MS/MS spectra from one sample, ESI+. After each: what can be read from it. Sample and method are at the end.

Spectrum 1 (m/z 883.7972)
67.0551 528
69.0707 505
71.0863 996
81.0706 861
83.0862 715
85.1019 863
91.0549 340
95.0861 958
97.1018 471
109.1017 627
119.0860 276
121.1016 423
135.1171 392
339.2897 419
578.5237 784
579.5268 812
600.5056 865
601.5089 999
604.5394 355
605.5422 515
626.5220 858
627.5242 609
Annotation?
Small ions: 109.1017 C8H13+, 95.0861 C7H11+, 85.1019 C6H13+, 83.0862 C6H11+, 81.0706 C6H9+, 71.0863 C5H11+, 69.0707 C5H9+, 67.0551 C5H7+. Formula: undetermined. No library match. The spectrum may be mixed. It comes off at 21.5 min. Energy setting: 27.5.

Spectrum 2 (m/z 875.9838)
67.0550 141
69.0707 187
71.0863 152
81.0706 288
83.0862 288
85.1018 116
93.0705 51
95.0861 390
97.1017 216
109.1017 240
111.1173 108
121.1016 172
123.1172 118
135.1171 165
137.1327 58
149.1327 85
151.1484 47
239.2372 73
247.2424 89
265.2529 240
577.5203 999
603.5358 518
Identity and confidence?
Small ions: 109.1017 C8H13+, 97.1017 C7H13+, 95.0861 C7H11+, 83.0862 C6H11+, 81.0706 C6H9+, 71.0863 C5H11+, 69.0707 C5H9+, 67.0550 C5H7+. Formula: undetermined. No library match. The spectrum may be mixed. It comes off at 21.5 min. Energy setting: 27.5.

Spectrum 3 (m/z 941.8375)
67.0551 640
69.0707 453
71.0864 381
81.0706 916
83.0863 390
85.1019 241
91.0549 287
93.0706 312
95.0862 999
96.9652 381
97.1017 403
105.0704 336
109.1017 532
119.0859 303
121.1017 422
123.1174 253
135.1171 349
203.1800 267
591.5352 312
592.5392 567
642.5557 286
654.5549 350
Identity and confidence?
Ion formula probably C60H110NO6+. It comes off at 21.5 min. Energy setting: 27.5.

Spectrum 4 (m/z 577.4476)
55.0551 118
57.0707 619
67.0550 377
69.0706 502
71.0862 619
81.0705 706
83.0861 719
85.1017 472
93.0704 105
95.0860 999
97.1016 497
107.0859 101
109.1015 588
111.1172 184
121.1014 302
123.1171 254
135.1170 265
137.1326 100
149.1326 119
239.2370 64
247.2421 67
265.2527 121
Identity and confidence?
Ion formula probably C33H62NaO6+. The spectrum may be mixed. It comes off at 21.6 min. Energy setting: 27.5.

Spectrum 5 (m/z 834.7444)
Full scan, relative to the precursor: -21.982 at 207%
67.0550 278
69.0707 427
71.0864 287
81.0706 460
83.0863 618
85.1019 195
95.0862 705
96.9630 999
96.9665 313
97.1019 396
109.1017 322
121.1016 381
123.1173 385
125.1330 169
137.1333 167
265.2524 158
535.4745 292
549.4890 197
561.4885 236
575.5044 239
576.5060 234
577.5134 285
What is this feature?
Small ions: 109.1017 C8H13+, 97.1019 C7H13+, 95.0862 C7H11+, 83.0863 C6H11+, 81.0706 C6H9+, 71.0864 C5H11+, 69.0707 C5H9+, 67.0550 C5H7+. Formula: undetermined. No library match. It comes off at 21.6 min. Energy setting: 27.5.

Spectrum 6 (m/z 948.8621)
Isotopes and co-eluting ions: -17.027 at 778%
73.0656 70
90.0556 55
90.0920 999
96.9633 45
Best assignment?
Small ions: 90.0920 C4H12NO+, 90.0556 C3H8NO2+, 73.0656 C4H9O+. Formula: undetermined. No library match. It comes off at 21.6 min. Energy setting: 27.5.

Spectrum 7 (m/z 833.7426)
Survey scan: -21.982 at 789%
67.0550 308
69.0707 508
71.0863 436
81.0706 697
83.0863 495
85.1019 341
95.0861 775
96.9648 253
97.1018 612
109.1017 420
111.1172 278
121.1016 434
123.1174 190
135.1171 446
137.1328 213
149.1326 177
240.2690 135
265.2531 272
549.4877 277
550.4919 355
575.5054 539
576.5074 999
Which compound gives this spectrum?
Small ions: 109.1017 C8H13+, 97.1018 C7H13+, 95.0861 C7H11+, 85.1019 C6H13+, 83.0863 C6H11+, 81.0706 C6H9+, 71.0863 C5H11+, 69.0707 C5H9+. Formula: undetermined. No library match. It comes off at 21.6 min. Energy setting: 27.5.

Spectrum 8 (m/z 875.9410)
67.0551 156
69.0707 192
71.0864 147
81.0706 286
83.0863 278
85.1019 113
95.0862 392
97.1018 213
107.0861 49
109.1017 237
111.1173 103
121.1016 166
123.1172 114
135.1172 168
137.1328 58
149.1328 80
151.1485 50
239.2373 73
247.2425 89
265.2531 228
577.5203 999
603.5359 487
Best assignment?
Small ions: 109.1017 C8H13+, 97.1018 C7H13+, 95.0862 C7H11+, 83.0863 C6H11+, 81.0706 C6H9+, 71.0864 C5H11+, 69.0707 C5H9+, 67.0551 C5H7+. Formula: undetermined. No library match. The spectrum may be mixed. It comes off at 21.6 min. Energy setting: 27.5.

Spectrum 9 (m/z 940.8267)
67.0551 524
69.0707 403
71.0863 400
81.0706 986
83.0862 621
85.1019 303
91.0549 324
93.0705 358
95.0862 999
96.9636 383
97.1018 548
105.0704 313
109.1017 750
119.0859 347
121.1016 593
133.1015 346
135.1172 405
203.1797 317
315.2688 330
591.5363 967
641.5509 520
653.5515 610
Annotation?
Ion formula probably C60H108NO6+. It comes off at 21.6 min. Energy setting: 27.5.

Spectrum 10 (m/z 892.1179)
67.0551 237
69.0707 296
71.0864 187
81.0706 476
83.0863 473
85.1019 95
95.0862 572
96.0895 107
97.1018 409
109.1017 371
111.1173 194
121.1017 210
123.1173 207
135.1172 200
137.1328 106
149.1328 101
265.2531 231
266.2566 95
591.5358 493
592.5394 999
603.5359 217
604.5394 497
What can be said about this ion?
Small ions: 111.1173 C8H15+, 109.1017 C8H13+, 97.1018 C7H13+, 95.0862 C7H11+, 83.0863 C6H11+, 81.0706 C6H9+, 69.0707 C5H9+, 67.0551 C5H7+. Formula: undetermined. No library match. The spectrum may be mixed. It comes off at 21.6 min. Energy setting: 27.5.

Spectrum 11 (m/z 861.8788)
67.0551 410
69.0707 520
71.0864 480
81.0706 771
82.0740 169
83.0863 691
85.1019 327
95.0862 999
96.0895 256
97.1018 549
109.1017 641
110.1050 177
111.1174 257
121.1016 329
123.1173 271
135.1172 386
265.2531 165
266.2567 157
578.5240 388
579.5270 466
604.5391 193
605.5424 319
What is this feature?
Small ions: 109.1017 C8H13+, 97.1018 C7H13+, 95.0862 C7H11+, 83.0863 C6H11+, 81.0706 C6H9+, 71.0864 C5H11+, 69.0707 C5H9+, 67.0551 C5H7+. Formula: undetermined. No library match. The spectrum may be mixed. It comes off at 21.6 min. Energy setting: 27.5.

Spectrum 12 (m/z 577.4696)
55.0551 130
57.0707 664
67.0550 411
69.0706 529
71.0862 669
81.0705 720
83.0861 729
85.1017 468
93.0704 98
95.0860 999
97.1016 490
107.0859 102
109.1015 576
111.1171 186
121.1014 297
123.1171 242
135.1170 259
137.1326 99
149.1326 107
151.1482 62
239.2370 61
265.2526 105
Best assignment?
Main product ions: 95.0860 C7H11+, 83.0861 C6H11+. Likely CC(O)CCCCCCCCCCCCCCCCCCCCCC(O)CCOC1OC(CO)C(O)C(O)C1O or a close isomer (C32H64O8, [M+H]+). Confidence 0.78. The spectrum may be mixed. It comes off at 21.6 min. Energy setting: 27.5.
Structure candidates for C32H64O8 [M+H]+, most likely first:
CC(O)CCCCCCCCCCCCCCCCCCCCCC(O)CCOC1OC(CO)C(O)C(O)C1O: 0.34
other: 0.66

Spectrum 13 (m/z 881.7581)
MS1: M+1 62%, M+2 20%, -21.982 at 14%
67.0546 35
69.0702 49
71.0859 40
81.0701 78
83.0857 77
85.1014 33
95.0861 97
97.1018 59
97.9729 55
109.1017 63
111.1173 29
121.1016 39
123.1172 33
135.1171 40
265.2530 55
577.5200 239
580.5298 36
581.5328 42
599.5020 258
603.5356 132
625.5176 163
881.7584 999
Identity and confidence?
Assigned ions: 625.5176 C39H70NaO4+, 599.5020 C37H68NaO4+. C55H102NaO6+; most likely C55H102O6 as [M+Na]+. No structure assigned. Class: Glycerolipids. Confidence 0.89. It comes off at 21.6 min. Energy setting: 27.5.

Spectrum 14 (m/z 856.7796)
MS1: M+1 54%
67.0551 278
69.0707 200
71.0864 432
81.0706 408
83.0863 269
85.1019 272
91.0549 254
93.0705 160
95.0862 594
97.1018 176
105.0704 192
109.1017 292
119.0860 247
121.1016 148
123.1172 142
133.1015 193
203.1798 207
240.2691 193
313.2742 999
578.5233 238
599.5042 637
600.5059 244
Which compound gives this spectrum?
Peaks explained: 599.5042 C39H67O4+, 313.2742 C19H37O3+, 95.0862 C7H11+. Ion formula probably C55H102NO5+. It comes off at 21.6 min. Energy setting: 27.5.

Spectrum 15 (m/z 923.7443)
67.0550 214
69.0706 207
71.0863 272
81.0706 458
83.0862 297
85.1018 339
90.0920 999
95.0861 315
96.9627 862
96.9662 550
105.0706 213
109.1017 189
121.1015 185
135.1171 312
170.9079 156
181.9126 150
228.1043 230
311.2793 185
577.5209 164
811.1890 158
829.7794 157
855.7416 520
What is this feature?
Ion formula probably C57H104KO6+. This ion alone may not settle the call. It comes off at 21.6 min. Energy setting: 27.5.

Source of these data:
Organism: Homo sapiens
MS platform: Thermo Q Exactive Orbitrap
Material: adipose tissue
Clinical group: healthy
Extract: hexane phase (neutral lipids)
This injection: sample source: Abdominal WAT; chromatography: Reversed phase; Thermo Accucore C18 (150 x 2.1mm,2.6um); extraction phase: HEX
Title: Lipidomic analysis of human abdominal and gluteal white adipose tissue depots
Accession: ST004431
